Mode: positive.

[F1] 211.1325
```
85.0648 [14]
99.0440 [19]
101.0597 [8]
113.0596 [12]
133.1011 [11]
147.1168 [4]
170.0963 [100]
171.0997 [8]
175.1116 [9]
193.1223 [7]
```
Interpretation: Likely formula C12H18O3 ([M+H]+, ion C12H19O3+). Some main peaks are unassigned, so the spectrum may be mixed. tR 9.2 min.

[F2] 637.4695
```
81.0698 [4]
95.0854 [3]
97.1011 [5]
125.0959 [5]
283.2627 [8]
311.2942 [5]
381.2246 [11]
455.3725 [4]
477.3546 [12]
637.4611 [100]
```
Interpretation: By mass alone: 97.1011 C7H13+, 95.0854 C7H11+, 81.0698 C6H9+. tR 9.2 min.

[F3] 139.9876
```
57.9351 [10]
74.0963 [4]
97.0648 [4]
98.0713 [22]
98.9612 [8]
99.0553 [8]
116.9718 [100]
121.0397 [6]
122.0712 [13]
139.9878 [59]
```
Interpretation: No annotation. tR 9.2 min.

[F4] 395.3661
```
57.0701 [13] = C4H9+
69.0699 [12] = C5H9+
71.0855 [14] = C5H11+
81.0698 [31] = C6H9+
95.0854 [19] = C7H11+
133.1011 [23] = C10H13+
145.1010 [35] = C11H13+
147.1167 [22] = C11H15+
159.1167 [33] = C12H15+
395.3667 [100] = precursor
```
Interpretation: Likely formula C29H50O2 ([M+H-2H2O]+, ion C29H47+). Confidence 0.86. tR 9.2 min.

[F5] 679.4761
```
81.0699 [3] = C6H9+
95.0856 [4] = C7H11+
97.1012 [4] = C7H13+
125.0960 [4]
211.0941 [5] = C9H16NaO4+
409.2189 [4] = C20H34NaO7+
423.2348 [4] = C21H36NaO7+
491.3724 [4]
519.3651 [4] = C29H52NaO6+
679.4741 [100] = precursor
```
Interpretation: Ion formula probably C37H68NaO9+. tR 9.3 min.

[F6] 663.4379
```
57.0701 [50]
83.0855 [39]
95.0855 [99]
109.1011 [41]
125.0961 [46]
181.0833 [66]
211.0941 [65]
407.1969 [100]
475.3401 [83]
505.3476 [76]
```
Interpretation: By mass alone: 109.1011 C8H13+, 95.0855 C7H11+, 83.0855 C6H11+, 57.0701 C4H9+. tR 9.3 min.

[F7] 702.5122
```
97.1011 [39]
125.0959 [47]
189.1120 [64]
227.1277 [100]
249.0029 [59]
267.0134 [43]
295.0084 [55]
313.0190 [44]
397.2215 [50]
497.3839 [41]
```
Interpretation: By mass alone: 97.1011 C7H13+. tR 9.3 min.

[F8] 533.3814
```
57.0701 [2] = C4H9+
81.0698 [2] = C6H9+
83.0856 [2] = C6H11+
95.0854 [2] = C7H11+
109.1012 [2] = C8H13+
249.1096 [8] = C12H18NaO4+
277.1414 [11] = C14H22NaO4+
491.3513 [9]
492.3537 [7]
533.3808 [100] = precursor
```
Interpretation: Likely formula C30H54O6 ([M+Na]+, ion C30H54NaO6+). A better scan would help confirm this. Confidence 0.87. tR 9.3 min.

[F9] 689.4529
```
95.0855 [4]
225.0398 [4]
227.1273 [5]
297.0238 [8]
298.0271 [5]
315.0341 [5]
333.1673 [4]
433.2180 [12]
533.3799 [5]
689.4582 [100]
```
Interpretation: By mass alone: 95.0855 C7H11+. tR 9.3 min.

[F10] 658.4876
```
95.0855 [70] = C7H11+
97.1012 [38] = C7H13+
125.0961 [58]
189.1121 [56] = C9H17O4+
227.1276 [100] = C12H19O4+
367.2108 [33]
385.2218 [66] = C20H33O7+
453.3573 [35] = C27H49O5+
483.3672 [35] = C28H51O6+
623.4510 [29] = C36H63O8+ (H2O + NH3 lost)
```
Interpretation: Ion formula probably C36H68NO9+. tR 9.3 min.

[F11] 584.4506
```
81.0699 [19] = C6H9+
95.0855 [19] = C7H11+
99.0440 [27] = C5H7O2+
149.0959 [47] = C10H13O+
167.1065 [48] = C10H15O2+
183.1014 [34] = C10H15O3+
195.1014 [43] = C11H15O3+
275.1642 [33] = C17H23O3+
293.1746 [100] = C17H25O4+
549.4146 [46] = C33H57O6+ (H2O + NH3 lost)
```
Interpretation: Ion formula probably C33H62NO7+. Confidence 0.58. tR 9.3 min.

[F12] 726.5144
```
95.0855 [12] = C7H11+
97.1012 [10] = C7H13+
125.0960 [13]
135.1169 [14] = C10H15+
163.1116 [28] = C11H15O+
189.1123 [10] = C9H17O4+
227.1276 [100] = C12H19O4+
453.2481 [27] = C24H37O8+
483.3679 [18] = C28H51O6+
521.3836 [20] = C31H53O6+
```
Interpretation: Likely formula C40H68O10 ([M+NH4]+, ion C40H72NO10+). Confidence 0.81. tR 9.3 min.

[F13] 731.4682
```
95.0856 [4] = C7H11+
125.0961 [4]
227.1276 [6] = C12H19O4+
249.1097 [41] = C12H18NaO4+
297.0239 [5] = C12H9O9+
315.0341 [4] = C12H11O10+
475.2289 [8] = C24H36NaO8+
505.3489 [6] = C28H50NaO6+
543.3660 [13]
731.4688 [100] = precursor
```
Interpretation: Ion formula probably C40H68NaO10+. Another ion of the same compound would help confirm this. Confidence 0.73. tR 9.3 min.

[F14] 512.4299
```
81.0699 [16] = C6H9+
95.0856 [8] = C7H11+
109.0648 [25] = C7H9O+
119.0855 [10] = C9H11+
139.0753 [11] = C8H11O2+
145.1012 [18] = C11H13+
151.0753 [100] = C9H11O2+
163.1116 [31] = C11H15O+
181.1221 [10] = C11H17O2+
221.1533 [21] = C14H21O2+
```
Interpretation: Likely formula C30H54O5 ([M+NH4]+, ion C30H58NO5+). Confidence 0.76. tR 9.3 min.

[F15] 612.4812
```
95.0854 [51] = C7H11+
149.0960 [54] = C10H13O+
167.1066 [68] = C10H15O2+
183.1017 [66] = C10H15O3+
275.1645 [54] = C17H23O3+
283.2628 [62] = C18H35O2+
293.1744 [100] = C17H25O4+
297.0240 [65]
315.0352 [52]
549.4151 [84] = C33H57O6+ (C2H9NO lost)
```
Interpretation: Likely formula C35H62O7 ([M+NH4]+, ion C35H66NO7+). Confidence 0.76. tR 9.3 min.

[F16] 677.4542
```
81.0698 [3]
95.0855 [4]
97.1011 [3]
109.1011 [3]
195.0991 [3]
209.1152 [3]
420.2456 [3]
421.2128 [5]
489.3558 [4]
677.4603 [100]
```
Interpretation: By mass alone: 109.1011 C8H13+, 97.1011 C7H13+, 95.0855 C7H11+, 81.0698 C6H9+. tR 9.4 min.

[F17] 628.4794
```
57.0702 [71] = C4H9+
71.0856 [61] = C5H11+
81.0700 [70] = C6H9+
83.0854 [48] = C6H11+
93.0698 [48] = C7H9+
95.0854 [100] = C7H11+
97.1012 [56] = C7H13+
99.0439 [60] = C5H7O2+
109.1012 [65] = C8H13+
291.1588 [62] = C17H23O4+
```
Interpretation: Ion formula probably C35H66NO8+. Confidence 0.64. tR 9.4 min.

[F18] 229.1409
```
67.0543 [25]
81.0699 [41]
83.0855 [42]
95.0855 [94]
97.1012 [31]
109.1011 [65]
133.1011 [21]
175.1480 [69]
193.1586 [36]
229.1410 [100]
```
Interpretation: No confident match or formula. tR 9.4 min.

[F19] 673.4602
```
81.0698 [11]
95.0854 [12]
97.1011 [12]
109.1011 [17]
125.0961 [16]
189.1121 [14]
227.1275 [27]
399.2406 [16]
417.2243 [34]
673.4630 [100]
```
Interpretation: By mass alone: 109.1011 C8H13+, 97.1011 C7H13+, 95.0854 C7H11+, 81.0698 C6H9+. tR 9.4 min.

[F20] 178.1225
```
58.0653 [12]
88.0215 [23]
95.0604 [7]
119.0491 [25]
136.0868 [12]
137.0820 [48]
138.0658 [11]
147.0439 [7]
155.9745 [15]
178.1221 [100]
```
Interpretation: Likely formula C11H16NO ([M]+, ion C11H16NO+). tR 9.4 min.

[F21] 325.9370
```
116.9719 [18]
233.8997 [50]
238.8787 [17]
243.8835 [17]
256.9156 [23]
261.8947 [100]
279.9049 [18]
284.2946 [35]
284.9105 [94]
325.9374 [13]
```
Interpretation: Likely inorganic or metal-containing ion. Confidence 0.80. tR 9.4 min.

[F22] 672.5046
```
97.1011 [34] = C7H13+
109.1011 [49] = C8H13+
125.0960 [48]
189.1120 [52] = C9H17O4+
227.1276 [100] = C12H19O4+
381.2268 [31]
399.2379 [72] = C21H35O7+
467.3725 [39] = C28H51O5+
483.3676 [39] = C28H51O6+
637.4664 [28] = C37H65O8+ (H2O + NH3 lost)
```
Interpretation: Ion formula probably C37H70NO9+. tR 9.4 min.

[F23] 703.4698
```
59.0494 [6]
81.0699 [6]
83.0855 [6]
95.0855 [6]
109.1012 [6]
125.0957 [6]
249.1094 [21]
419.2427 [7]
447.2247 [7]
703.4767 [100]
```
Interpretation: By mass alone: 109.1012 C8H13+, 95.0855 C7H11+, 83.0855 C6H11+, 81.0699 C6H9+, 59.0494 C3H7O+. tR 9.4 min.

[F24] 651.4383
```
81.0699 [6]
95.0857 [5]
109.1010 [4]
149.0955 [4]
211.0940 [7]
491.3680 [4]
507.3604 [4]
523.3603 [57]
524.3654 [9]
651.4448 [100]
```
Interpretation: By mass alone: 109.1010 C8H13+, 95.0857 C7H11+, 81.0699 C6H9+. tR 9.4 min.

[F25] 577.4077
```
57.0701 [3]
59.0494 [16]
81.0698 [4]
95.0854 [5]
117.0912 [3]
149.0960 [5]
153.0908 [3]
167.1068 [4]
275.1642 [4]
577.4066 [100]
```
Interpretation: By mass alone: 167.1068 C10H15O2+, 149.0960 C10H13O+, 117.0912 C6H13O2+, 95.0854 C7H11+, 81.0698 C6H9+, 59.0494 C3H7O+, 57.0701 C4H9+. Ranked ion formulas (unconfirmed): C32H58NaO7+ (score 0.31, explains 100%); C34H57O7+ (score 0.12, explains 96%). tR 9.4 min.

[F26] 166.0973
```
59.0606 [4]
83.0603 [11] = C4H7N2+ (C4H5NO lost)
84.0444 [4] = C4H6NO+ (C4H6N2 lost)
124.0869 [100] = C6H10N3+ (C2H2O lost)
125.0711 [7] = C6H9N2O+ (C2H3N lost)
125.0822 [24]
125.0904 [9]
142.9669 [4]
148.0868 [7] = C8H10N3+ (H2O lost)
166.0972 [37] = precursor
```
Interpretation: Likely formula C8H11N3O ([M+H]+, ion C8H12N3O+). Confidence 0.90. tR 9.4 min.
Possible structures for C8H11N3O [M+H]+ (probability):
- N-(2,5-dimethylpyrimidin-4-yl)acetamide, CC(=O)Nc1nc(C)ncc1C (in silico): 0.09
- CC(=O)Nc1cnc(C)nc1C (in silico): 0.04
- CC(=O)Nc1nc(C)cnc1C (in silico): 0.04
- other: 0.83

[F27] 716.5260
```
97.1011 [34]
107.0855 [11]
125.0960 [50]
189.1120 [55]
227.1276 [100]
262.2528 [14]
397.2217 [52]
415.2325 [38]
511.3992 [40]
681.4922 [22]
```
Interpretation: By mass alone: 107.0855 C8H11+, 97.1011 C7H13+. tR 9.5 min.

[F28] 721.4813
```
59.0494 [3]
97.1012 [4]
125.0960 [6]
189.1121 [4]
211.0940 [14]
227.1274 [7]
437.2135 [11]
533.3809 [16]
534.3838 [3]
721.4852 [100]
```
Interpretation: By mass alone: 97.1012 C7H13+, 59.0494 C3H7O+. tR 9.5 min.

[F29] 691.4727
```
81.0698 [2] = C6H9+
97.1012 [2] = C7H13+
125.0962 [3]
209.1147 [11] = C10H18NaO3+
211.0938 [3] = C9H16NaO4+
227.1276 [3] = C12H19O4+
435.2339 [9] = C22H36NaO7+
503.3701 [9] = C29H52NaO5+
505.3485 [6] = C28H50NaO6+
691.4738 [100] = precursor
```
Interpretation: Ion formula probably C38H68NaO9+. tR 9.5 min.

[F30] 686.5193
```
81.0699 [36] = C6H9+
97.1011 [28] = C7H13+
123.1167 [45] = C9H15+
125.0960 [42]
187.1327 [35] = C10H19O3+
189.1119 [42] = C9H17O4+
227.1275 [100] = C12H19O4+
413.2538 [69] = C22H37O7+
481.3890 [38] = C29H53O5+
483.3680 [35] = C28H51O6+
```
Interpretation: Ion formula probably C38H72NO9+. tR 9.5 min.

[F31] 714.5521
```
67.0543 [8] = C5H7+
81.0699 [9] = C6H9+
95.0855 [12] = C7H11+
97.1011 [8] = C7H13+
109.1010 [10] = C8H13+
121.1012 [10]
262.2528 [100] = C18H32N+
263.2571 [10]
516.4778 [20] = C34H62NO2+
534.4885 [14] = C34H64NO3+
```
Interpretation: A weak lead: HexCer 34:2;O3, C40H75NO9, [M+H]+. Confidence 0.60. tR 9.5 min.

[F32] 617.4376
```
81.0698 [2] = C6H9+
317.1708 [2]
333.1668 [17] = C17H26NaO5+
334.1707 [2]
361.1975 [12] = C19H30NaO5+
361.2359 [2]
412.3646 [2]
477.3566 [4]
533.3813 [1] = C30H54NaO6+ (C5H8O lost)
617.4373 [100] = precursor
```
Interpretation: Likely formula C35H62O7 ([M+Na]+, ion C35H62NaO7+). Another ion of the same compound would help confirm this. Confidence 0.78. tR 9.5 min.

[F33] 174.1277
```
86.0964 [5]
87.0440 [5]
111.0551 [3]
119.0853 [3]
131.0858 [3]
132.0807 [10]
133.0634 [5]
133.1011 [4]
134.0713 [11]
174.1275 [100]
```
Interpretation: Ion formula probably C12H16N+. tR 9.5 min.

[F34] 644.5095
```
67.0543 [42] = C5H7+
97.1011 [43] = C7H13+
109.1011 [92] = C8H13+
125.0961 [40]
173.1171 [46] = C9H17O3+
229.1431 [56] = C12H21O4+
313.2735 [53] = C19H37O3+
371.2430 [67] = C20H35O6+
467.3729 [100] = C28H51O5+
609.4720 [38] = C36H65O7+ (H2O + NH3 lost)
```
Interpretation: Ion formula probably C36H70NO8+. tR 9.6 min.

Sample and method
Instrument: Q Exactive
Run type: blank
Method: C18 positive ESI Q Exactive Plus
Project: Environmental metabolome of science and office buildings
